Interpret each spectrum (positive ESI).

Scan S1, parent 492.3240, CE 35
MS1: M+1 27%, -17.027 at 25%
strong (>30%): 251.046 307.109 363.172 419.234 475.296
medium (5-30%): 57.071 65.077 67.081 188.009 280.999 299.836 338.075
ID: Composition C28H47NO4P+; not identified further. Elutes at 1.1 min.

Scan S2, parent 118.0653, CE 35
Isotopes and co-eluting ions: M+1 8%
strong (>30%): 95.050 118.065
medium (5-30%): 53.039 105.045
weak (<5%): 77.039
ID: Tentative composition C8H8N+. Elutes at 1.4 min.

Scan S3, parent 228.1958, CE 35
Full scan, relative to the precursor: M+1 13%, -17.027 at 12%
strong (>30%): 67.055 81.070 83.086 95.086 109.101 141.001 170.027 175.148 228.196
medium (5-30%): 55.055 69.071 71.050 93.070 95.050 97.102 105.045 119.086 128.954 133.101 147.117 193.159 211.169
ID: Composition C13H26NO2+; not identified further. Elutes at 1.3 min.
Assigned peaks: 55.055 = C4H7+ | 67.055 = C5H7+ | 69.071 = C5H9+ | 71.050 = C4H7O+ | 81.070 = C6H9+ | 83.086 = C6H11+ | 93.070 = C7H9+ | 95.050 = C6H7O+ | 95.086 = C7H11+ | 97.102 = C7H13+ | 109.101 = C8H13+ | 119.086 = C9H11+ | 133.101 = C10H13+ (loss of C3H13NO2) | 147.117 = C11H15+ (loss of C2H11NO2) | 175.148 = C13H19+ (loss of 2 H2O + NH3) | 193.159 = C13H21O+ (loss of H2O + NH3) | 211.169 = C13H23O2+ (loss of NH3) | 228.196 = C13H26NO2+ precursor

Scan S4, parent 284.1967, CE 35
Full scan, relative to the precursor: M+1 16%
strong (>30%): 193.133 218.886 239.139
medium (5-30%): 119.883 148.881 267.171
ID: Tentative composition C14H26N3O3+. Elutes at 1.1 min.
Assigned peaks: 193.133 = C11H17N2O+ (loss of C3H9NO2) | 239.139 = C12H19N2O3+ (loss of C2H7N) | 267.171 = C14H23N2O3+ (loss of NH3)

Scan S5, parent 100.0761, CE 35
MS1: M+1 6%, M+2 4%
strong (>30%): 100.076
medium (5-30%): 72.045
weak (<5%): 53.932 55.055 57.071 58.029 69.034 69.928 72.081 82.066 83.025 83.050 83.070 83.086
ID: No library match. Formula: undetermined. Precursor loses H2O to 82.066, C2H4 to 72.045, CH5N to 69.034, C3H6 to 58.029. Fragments with one fitting formula: 83.050 C5H7O+, 82.066 C5H8N+, 72.081 C4H10N+. Elutes at 1.1 min.

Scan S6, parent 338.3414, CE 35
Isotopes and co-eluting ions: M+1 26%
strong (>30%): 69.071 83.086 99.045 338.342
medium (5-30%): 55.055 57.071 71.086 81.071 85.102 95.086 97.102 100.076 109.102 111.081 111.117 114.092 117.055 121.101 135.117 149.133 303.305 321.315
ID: Composition C22H44NO+; not identified further. Elutes at 1.4 min.
Assigned peaks: 55.055 = C4H7+ | 57.071 = C4H9+ | 69.071 = C5H9+ | 71.086 = C5H11+ | 81.071 = C6H9+ | 83.086 = C6H11+ | 85.102 = C6H13+ | 95.086 = C7H11+ | 97.102 = C7H13+ | 100.076 = C5H10NO+ | 109.102 = C8H13+ | 111.081 = C7H11O+ | 111.117 = C8H15+ | 114.092 = C6H12NO+ | 121.101 = C9H13+ | 135.117 = C10H15+ | 149.133 = C11H17+ | 303.305 = C22H39+ (loss of H2O + NH3) | 321.315 = C22H41O+ (loss of NH3) | 338.342 = C22H44NO+ precursor

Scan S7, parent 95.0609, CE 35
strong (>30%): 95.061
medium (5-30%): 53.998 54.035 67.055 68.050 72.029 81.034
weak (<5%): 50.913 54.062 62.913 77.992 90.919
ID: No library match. Formula: undetermined. Precursor loses HCN to 68.050. The spectrum may be mixed. Elutes at 1.1 min.

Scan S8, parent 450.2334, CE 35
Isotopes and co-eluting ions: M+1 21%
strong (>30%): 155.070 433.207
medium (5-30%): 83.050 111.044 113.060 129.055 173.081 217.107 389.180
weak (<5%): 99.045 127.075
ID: Likely 1,4,7,14,17,20-hexaoxacyclohexacosane-8,13,21,26-tetrone, O=C1CCCCC(=O)OCCOCCOC(=O)CCCCC(=O)OCCOCCO1 (C20H32O10, [M+NH4]+). Elutes at 1.2 min.
Ranked candidates for C20H32O10 [M+NH4]+: 1,4,7,14,17,20-hexaoxacyclohexacosane-8,13,21,26-tetrone, O=C1CCCCC(=O)OCCOCCOC(=O)CCCCC(=O)OCCOCCO1, p=0.72 | not listed, p=0.28
Assigned peaks: 83.050 = C5H7O+ | 99.045 = C5H7O2+ | 111.044 = C6H7O2+ | 113.060 = C6H9O2+ | 127.075 = C7H11O2+ | 129.055 = C6H9O3+ | 155.070 = C8H11O3+ | 173.081 = C8H13O4+ | 217.107 = C10H17O5+

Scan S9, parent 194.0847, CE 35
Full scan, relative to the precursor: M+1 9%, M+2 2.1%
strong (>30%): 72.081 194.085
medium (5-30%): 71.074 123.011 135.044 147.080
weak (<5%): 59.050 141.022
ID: Tentative composition C7H16NO3S+. Elutes at 1.2 min.
Assigned peaks: 59.050 = C3H7O+ | 72.081 = C4H10N+ | 123.011 = C3H7O3S+ (loss of C4H9N) | 194.085 = C7H16NO3S+ precursor

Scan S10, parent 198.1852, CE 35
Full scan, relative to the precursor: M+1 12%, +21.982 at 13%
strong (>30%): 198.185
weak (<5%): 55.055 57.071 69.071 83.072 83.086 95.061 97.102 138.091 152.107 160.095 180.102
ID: Composition C12H24NO+; not identified further. Elutes at 1.1 min.

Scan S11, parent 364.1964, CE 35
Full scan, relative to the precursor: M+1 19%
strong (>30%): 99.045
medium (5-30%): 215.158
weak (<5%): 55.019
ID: Likely C=CC(=O)OCCOCCOCCOCCOCCOC(=O)C=C (C16H26O8, [M+NH4]+). Likely class: Carboxylic acids and derivatives. Elutes at 1.4 min.
Ranked candidates for C16H26O8 [M+NH4]+: C=CC(=O)OCCOCCOCCOCCOCCOC(=O)C=C, p=0.70 | not listed, p=0.30
Assigned peaks: 55.019 = C3H3O+ | 99.045 = C5H7O2+ (*CCOC(=O)C=C)

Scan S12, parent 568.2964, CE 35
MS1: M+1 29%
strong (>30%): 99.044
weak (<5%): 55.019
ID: Ion C25H46NO13+, likely [M+NH4]+ of C25H42O13; structure open. Elutes at 1.2 min.
Assigned peaks: 55.019 = C3H3O+ | 99.044 = C5H7O2+

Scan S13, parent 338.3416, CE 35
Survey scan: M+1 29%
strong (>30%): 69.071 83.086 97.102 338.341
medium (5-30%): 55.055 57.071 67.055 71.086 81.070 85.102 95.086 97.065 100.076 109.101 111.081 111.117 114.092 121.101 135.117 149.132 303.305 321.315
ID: Ion C22H44NO+, likely [M+H]+ of C22H43NO; structure open. Likely class: Fatty Acyls. Elutes at 1.2 min.
Assigned peaks: 55.055 = C4H7+ | 57.071 = C4H9+ | 67.055 = C5H7+ | 69.071 = C5H9+ | 71.086 = C5H11+ | 81.070 = C6H9+ | 83.086 = C6H11+ | 85.102 = C6H13+ | 95.086 = C7H11+ | 97.065 = C6H9O+ | 97.102 = C7H13+ | 100.076 = C5H10NO+ | 109.101 = C8H13+ | 111.081 = C7H11O+ | 111.117 = C8H15+ | 114.092 = C6H12NO+ | 121.101 = C9H13+ | 135.117 = C10H15+ | 149.132 = C11H17+ | 303.305 = C22H39+ (loss of H2O + NH3) | 338.341 = C22H44NO+ precursor

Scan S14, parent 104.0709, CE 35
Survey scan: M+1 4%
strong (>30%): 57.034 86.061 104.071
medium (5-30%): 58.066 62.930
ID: Likely 3-aminoisobutanoic acid, CC(CN)C(=O)O (C4H9NO2, [M+H]+). Elutes at 1.2 min.
Ranked candidates for C4H9NO2 [M+H]+: 3-aminoisobutanoic acid, CC(CN)C(=O)O, p=0.80 | not listed, p=0.20
Assigned peaks: 57.034 = C3H5O+ (loss of CH5NO) | 58.066 = C3H8N+ (loss of CH2O2) | 86.061 = C4H8NO+ (loss of H2O) | 104.071 = C4H10NO2+ precursor

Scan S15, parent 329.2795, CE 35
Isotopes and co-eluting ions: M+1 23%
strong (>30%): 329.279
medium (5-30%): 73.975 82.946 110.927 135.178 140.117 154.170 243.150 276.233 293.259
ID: Tentative composition C18H37N2O3+. Elutes at 1.2 min.
Ranked candidates for C18H36N2O3 [M+H]+: 7-hydroxyoctadecanediamide, NC(=O)CCCCCCCCCCC(O)CCCCCC(N)=O, p=0.12 | not listed, p=0.88
Assigned peaks: 276.233 = C18H30NO+ (loss of 2 H2O + NH3) | 293.259 = C18H33N2O+ (loss of 2 H2O) | 329.279 = C18H37N2O3+ precursor

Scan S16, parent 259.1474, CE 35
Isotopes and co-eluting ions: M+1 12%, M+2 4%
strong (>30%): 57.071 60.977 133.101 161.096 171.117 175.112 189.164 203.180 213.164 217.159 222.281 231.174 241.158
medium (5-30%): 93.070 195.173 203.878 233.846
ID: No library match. Formula: undetermined. Fragments with one fitting formula: 133.101 C10H13+, 93.070 C7H9+. Elutes at 1.3 min.

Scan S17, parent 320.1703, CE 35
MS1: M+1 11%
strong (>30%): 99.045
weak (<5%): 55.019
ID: Likely Tetraethylene glycol diacrylate, C=CC(=O)OCCOCCOCCOCCOC(=O)C=C (C14H22O7, [M+NH4]+). Elutes at 1.3 min.
Ranked candidates for C14H22O7 [M+NH4]+: Tetraethylene glycol diacrylate, C=CC(=O)OCCOCCOCCOCCOC(=O)C=C, p=0.74 | not listed, p=0.26
Assigned peaks: 55.019 = C3H3O+ | 99.045 = C5H7O2+ (*CCOC(=O)C=C)

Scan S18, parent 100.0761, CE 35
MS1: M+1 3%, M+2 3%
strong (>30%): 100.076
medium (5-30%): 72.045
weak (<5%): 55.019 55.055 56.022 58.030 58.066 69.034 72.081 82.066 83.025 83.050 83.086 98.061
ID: Ion C5H10NO+, likely [M+H]+ of C5H9NO; structure open. Elutes at 1.4 min.
Ranked candidates for C5H9NO [M+H]+: Butyl isocyanate, CCCCN=C=O, p=0.16 | 4-ethylazetidin-2-one, CCC1CC(=O)N1, p=0.07 | not listed, p=0.77
Assigned peaks: 55.019 = C3H3O+ (loss of C2H7N) | 55.055 = C4H7+ (loss of CH3NO) | 58.030 = C2H4NO+ (loss of C3H6) | 58.066 = C3H8N+ (loss of C2H2O) | 69.034 = C4H5O+ (loss of CH5N) | 72.045 = C3H6NO+ (loss of C2H4) | 72.081 = C4H10N+ (loss of CO) | 82.066 = C5H8N+ (loss of H2O) | 83.050 = C5H7O+ (loss of NH3) | 100.076 = C5H10NO+ precursor

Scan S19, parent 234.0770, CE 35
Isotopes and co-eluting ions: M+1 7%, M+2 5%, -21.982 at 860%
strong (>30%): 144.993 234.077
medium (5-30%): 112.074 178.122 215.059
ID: Tentatively C[N+](C)(CCO)CCCS(=O)(=O)[O-] (C7H17NO4S, [M+Na]+). Elutes at 1.3 min.
Ranked candidates for C7H17NO4S [M+Na]+: C[N+](C)(CCO)CCCS(=O)(=O)[O-], p=0.54 | not listed, p=0.46
Assigned peaks: 112.074 = C4H11NNaO+ | 144.993 = C3H6NaO3S+ (loss of C4H11NO) | 234.077 = C7H17NNaO4S+ precursor

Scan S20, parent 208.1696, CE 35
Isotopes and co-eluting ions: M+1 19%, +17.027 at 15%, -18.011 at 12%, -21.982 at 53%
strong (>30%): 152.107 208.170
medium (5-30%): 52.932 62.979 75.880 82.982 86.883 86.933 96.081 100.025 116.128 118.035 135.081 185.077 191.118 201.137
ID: Composition C13H22NO+; not identified further. This scan alone may not settle the call. Elutes at 1.2 min.
Assigned peaks: 96.081 = C6H10N+ | 135.081 = C9H11O+ (loss of C4H11N) | 152.107 = C9H14NO+ (loss of C4H8) | 208.170 = C13H22NO+ precursor

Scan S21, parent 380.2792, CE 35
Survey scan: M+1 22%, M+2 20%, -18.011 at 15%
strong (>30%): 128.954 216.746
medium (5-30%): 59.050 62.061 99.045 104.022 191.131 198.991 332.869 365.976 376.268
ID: Tentative composition C22H38NO4+. Much of the strong signal is not assigned to this ion. Elutes at 1.4 min.

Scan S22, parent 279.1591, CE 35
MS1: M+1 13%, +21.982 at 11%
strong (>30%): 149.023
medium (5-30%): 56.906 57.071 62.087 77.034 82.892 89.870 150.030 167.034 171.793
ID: Ion C16H23O4+, likely [M+H]+ of C16H22O4; structure open. This scan alone may not settle the call. Elutes at 1.1 min.
Ranked candidates for C16H22O4 [M+H]+: Dibutyl phthalate, CCCCOC(=O)c1ccccc1C(=O)OCCCC, p=0.36 | Diisobutyl phthalate, CC(C)COC(=O)c1ccccc1C(=O)OCC(C)C, p=0.09 | MEHP, CCCCC(CC)COC(=O)c1ccccc1C(=O)O, p=0.05 | Octyl hydrogen phthalate, CCCCCCCCOC(=O)c1ccccc1C(=O)O, p=0.05 | not listed, p=0.45
Assigned peaks: 57.071 = C4H9+ | 149.023 = C8H5O3+ | 167.034 = C8H7O4+

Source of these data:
MS platform: Q Exactive
Preparation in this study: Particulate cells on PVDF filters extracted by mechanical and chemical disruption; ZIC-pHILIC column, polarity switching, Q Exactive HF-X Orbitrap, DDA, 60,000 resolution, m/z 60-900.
Run details: method: HILIC positive mode DDA; run type: pooled QC; chromatography: HILIC; SeQuant ZIC- pHILIC (150 x 2.1mm,5um); material: Marine particulate matter
Project: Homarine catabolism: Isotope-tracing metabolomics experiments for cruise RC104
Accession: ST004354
